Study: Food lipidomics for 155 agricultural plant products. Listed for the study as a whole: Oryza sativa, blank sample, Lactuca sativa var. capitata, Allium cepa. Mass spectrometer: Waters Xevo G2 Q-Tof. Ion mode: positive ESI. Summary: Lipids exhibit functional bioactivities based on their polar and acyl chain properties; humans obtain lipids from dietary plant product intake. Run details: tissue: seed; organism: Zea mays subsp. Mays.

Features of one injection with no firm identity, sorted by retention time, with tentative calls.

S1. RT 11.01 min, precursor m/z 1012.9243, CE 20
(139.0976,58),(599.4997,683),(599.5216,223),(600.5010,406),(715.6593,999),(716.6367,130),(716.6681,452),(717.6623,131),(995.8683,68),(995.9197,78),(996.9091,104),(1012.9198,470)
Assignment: The ion is C65H122NO6+. Class: Glycerolipids. A better scan would help confirm this.
Peak formulas, by exact mass: m/z 599.4997 C39H67O4+; m/z 599.5216 C36H71O6+; m/z 600.5010 C38H66NO4+; m/z 715.6593 C47H87O4+; m/z 716.6681 C47H88O4+•; m/z 717.6623 C46H87NO4+•; m/z 996.9091 C65H120O6+•; m/z 1012.9198 C65H122NO6+ precursor

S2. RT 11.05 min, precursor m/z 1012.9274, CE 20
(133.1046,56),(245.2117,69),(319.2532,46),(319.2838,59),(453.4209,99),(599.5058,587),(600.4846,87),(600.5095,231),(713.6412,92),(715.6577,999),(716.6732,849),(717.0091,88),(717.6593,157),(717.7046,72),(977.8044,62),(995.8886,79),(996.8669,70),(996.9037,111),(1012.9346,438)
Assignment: The ion is C65H122NO6+. Class: Glycerolipids. A better scan would help confirm this.
Peak formulas, by exact mass: m/z 245.2117 C14H29O3+; m/z 319.2838 C18H39O4+; m/z 599.5058 C39H67O4+; m/z 713.6412 C47H85O4+; m/z 715.6577 C47H87O4+; m/z 716.6732 C43H90NO6+; m/z 996.9037 C65H120O6+•; m/z 1012.9346 C65H122NO6+ precursor

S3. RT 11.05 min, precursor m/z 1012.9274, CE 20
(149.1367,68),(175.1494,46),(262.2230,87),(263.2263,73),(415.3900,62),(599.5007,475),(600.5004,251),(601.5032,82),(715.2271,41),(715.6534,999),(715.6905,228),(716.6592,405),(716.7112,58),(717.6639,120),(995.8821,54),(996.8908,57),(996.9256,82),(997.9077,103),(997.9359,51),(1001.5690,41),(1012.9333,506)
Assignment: The ion is C65H122NO6+. A better scan would help confirm this.

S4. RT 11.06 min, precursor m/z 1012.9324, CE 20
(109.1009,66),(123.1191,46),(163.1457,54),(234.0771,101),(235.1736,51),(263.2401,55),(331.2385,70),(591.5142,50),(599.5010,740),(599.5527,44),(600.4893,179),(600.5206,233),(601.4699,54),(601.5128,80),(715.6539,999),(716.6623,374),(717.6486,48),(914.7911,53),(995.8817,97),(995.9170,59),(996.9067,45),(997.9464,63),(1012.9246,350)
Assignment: The ion is C65H122NO6+. A better scan would help confirm this.

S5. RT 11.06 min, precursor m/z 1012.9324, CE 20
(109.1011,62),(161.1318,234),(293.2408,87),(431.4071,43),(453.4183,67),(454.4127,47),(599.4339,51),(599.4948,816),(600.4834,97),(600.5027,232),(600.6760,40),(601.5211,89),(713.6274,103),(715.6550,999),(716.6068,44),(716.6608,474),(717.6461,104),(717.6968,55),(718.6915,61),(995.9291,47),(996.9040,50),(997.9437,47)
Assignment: The ion is C65H122NO6+. A better scan would help confirm this.

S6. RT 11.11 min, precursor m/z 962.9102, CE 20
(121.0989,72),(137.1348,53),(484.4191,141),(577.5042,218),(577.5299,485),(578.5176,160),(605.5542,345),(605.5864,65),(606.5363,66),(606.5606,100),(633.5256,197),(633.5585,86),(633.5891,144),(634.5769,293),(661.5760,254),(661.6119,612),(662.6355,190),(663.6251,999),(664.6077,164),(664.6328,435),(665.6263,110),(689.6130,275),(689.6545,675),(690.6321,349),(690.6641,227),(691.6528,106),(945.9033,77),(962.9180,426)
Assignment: The ion is C61H120NO6+.

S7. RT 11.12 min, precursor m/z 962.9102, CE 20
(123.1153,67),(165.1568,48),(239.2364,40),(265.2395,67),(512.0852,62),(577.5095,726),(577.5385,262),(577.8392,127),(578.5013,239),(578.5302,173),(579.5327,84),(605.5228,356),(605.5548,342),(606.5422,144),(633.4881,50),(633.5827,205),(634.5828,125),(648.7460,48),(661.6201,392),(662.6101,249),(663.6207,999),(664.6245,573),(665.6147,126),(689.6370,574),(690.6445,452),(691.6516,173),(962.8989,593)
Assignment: The ion is C61H120NO6+. A better scan would help confirm this.

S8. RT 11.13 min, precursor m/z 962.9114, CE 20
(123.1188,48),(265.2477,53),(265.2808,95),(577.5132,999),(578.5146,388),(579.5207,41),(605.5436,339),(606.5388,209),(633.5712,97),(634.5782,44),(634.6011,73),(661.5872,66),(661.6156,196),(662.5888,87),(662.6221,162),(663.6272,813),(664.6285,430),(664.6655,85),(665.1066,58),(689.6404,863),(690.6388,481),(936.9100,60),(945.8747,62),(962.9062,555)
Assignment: The ion is C61H120NO6+. Class: Glycerolipids.
Peak formulas, by exact mass: m/z 634.5782 C40H76NO4+; m/z 661.6156 C43H81O4+; m/z 663.6272 C43H83O4+; m/z 689.6404 C45H85O4+; m/z 690.6388 C44H84NO4+; m/z 962.9062 C61H120NO6+ precursor

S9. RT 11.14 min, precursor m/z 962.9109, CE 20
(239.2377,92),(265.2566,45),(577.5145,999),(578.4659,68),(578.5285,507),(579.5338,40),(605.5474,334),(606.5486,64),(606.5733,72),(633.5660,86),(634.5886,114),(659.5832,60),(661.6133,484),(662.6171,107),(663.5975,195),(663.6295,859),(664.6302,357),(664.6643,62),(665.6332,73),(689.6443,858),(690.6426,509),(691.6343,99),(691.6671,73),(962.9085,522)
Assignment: The ion is C61H120NO6+. Class: Glycerolipids.
Peak formulas, by exact mass: m/z 239.2377 C16H31O+; m/z 605.5474 C39H73O4+; m/z 661.6133 C43H81O4+; m/z 663.6295 C43H83O4+; m/z 664.6643 C43H86NO3+; m/z 689.6443 C45H85O4+; m/z 690.6426 C44H84NO4+; m/z 962.9085 C61H120NO6+ precursor

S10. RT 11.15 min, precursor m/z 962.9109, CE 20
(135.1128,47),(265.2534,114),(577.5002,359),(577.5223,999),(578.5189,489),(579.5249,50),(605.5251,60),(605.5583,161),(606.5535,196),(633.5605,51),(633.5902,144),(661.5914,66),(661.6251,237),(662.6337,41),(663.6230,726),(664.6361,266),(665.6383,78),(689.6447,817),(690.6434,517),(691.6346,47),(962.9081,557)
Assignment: The ion is C61H120NO6+. Class: Glycerolipids. A better scan would help confirm this.
Peak formulas, by exact mass: m/z 265.2534 C18H33O+; m/z 577.5223 C37H69O4+; m/z 689.6447 C45H85O4+; m/z 690.6434 C44H84NO4+; m/z 962.9081 C61H120NO6+ precursor

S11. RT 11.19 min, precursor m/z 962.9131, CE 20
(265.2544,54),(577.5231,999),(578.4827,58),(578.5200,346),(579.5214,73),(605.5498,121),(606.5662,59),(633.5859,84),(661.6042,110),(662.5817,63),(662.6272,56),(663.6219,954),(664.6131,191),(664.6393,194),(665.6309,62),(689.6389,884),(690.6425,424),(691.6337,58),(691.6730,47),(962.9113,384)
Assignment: The ion is C61H120NO6+. A better scan would help confirm this.

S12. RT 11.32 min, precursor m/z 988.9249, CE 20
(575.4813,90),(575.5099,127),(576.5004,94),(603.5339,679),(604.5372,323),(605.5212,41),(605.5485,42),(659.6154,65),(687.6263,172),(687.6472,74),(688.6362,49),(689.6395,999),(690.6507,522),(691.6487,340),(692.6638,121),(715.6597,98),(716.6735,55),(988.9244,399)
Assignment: The ion is C63H122NO6+.
Peak formulas, by exact mass: m/z 576.5004 C36H66NO4+; m/z 603.5339 C39H71O4+; m/z 605.5485 C39H73O4+; m/z 659.6154 C40H83O6+; m/z 687.6263 C45H83O4+; m/z 687.6472 C42H87O6+; m/z 715.6597 C47H87O4+; m/z 716.6735 C43H90NO6+; m/z 988.9244 C63H122NO6+ precursor

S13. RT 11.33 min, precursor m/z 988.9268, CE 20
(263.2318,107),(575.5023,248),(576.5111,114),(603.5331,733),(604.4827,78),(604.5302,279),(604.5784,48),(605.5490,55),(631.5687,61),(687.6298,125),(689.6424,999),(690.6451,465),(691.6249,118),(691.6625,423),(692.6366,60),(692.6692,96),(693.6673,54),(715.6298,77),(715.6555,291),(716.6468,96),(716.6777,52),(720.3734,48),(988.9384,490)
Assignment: The ion is C63H122NO6+. Class: Glycerolipids. A better scan would help confirm this.
Peak formulas, by exact mass: m/z 575.5023 C37H67O4+; m/z 576.5111 C37H68O4+•; m/z 603.5331 C39H71O4+; m/z 604.5302 C38H70NO4+; m/z 605.5490 C39H73O4+; m/z 631.5687 C41H75O4+; m/z 687.6298 C45H83O4+; m/z 689.6424 C45H85O4+; m/z 691.6249 C44H83O5+; m/z 691.6625 C45H87O4+; m/z 715.6555 C47H87O4+; m/z 716.6777 C43H90NO6+; m/z 988.9384 C63H122NO6+ precursor

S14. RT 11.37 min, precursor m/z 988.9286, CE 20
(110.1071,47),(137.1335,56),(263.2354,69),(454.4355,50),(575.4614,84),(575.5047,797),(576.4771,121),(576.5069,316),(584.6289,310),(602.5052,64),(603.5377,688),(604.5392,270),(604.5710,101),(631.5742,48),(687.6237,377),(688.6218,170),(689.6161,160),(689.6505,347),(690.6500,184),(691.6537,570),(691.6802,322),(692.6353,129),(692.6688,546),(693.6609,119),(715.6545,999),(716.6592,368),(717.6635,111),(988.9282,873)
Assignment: The ion is C63H122NO6+. Class: Glycerolipids.
Peak formulas, by exact mass: m/z 137.1335 C10H17+; m/z 263.2354 C18H31O+; m/z 575.5047 C37H67O4+; m/z 576.4771 C36H64O5+•; m/z 603.5377 C39H71O4+; m/z 688.6218 C44H82NO4+; m/z 988.9282 C63H122NO6+ precursor

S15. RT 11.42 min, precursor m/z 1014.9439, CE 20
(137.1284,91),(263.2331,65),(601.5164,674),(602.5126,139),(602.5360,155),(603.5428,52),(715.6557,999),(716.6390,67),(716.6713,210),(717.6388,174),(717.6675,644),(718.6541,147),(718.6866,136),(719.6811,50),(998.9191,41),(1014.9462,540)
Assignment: The ion is C65H124NO6+. A better scan would help confirm this.
Peak formulas, by exact mass: m/z 601.5164 C39H69O4+; m/z 602.5126 C38H68NO4+; m/z 602.5360 C35H72NO6+; m/z 715.6557 C47H87O4+; m/z 716.6713 C47H88O4+•; m/z 717.6388 C46H85O5+; m/z 717.6675 C46H87NO4+•; m/z 1014.9462 C65H124NO6+ precursor

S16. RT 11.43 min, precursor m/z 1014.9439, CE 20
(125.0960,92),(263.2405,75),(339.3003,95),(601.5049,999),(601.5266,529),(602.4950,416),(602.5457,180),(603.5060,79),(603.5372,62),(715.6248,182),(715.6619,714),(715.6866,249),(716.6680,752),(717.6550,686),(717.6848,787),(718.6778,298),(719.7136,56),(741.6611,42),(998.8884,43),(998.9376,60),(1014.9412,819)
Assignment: The ion is C65H124NO6+. Class: Glycerolipids. A better scan would help confirm this.
Peak formulas, by exact mass: m/z 125.0960 C8H13O+; m/z 601.5049 C38H67NO4+•; m/z 603.5372 C39H71O4+; m/z 715.6248 C46H83O5+; m/z 715.6619 C47H87O4+; m/z 715.6866 C47H89NO3+•; m/z 716.6680 C47H88O4+•; m/z 1014.9412 C65H124NO6+ precursor

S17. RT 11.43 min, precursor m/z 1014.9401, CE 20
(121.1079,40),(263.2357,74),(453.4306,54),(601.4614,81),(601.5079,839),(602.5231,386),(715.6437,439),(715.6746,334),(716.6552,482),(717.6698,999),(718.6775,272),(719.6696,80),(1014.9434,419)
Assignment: The ion is C65H124NO6+.
Peak formulas, by exact mass: m/z 263.2357 C18H31O+; m/z 453.4306 C29H57O3+; m/z 601.5079 C38H67NO4+•; m/z 602.5231 C39H70O4+•; m/z 715.6437 C46H85NO4+•; m/z 716.6552 C46H86NO4+; m/z 1014.9434 C65H124NO6+ precursor

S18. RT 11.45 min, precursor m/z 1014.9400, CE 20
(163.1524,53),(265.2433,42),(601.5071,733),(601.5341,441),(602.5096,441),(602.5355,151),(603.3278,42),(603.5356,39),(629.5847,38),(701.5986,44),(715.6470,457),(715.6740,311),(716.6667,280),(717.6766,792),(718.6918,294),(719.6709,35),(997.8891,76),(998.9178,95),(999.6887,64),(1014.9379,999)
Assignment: The ion is C65H124NO6+. Class: Glycerolipids. A better scan would help confirm this.
Peak formulas, by exact mass: m/z 601.5071 C38H67NO4+•; m/z 603.5356 C39H71O4+; m/z 629.5847 C42H77O3+; m/z 715.6470 C46H85NO4+•; m/z 716.6667 C47H88O4+•; m/z 717.6766 C47H89O4+; m/z 998.9178 C64H120NO6+ (CH4 lost); m/z 1014.9379 C65H124NO6+ precursor

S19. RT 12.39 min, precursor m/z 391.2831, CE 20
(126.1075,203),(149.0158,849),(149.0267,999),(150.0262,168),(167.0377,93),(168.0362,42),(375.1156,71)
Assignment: Ion C24H39O4+, likely [M+H]+ of C24H38O4; structure open. Much of the strong signal is not assigned to this ion.
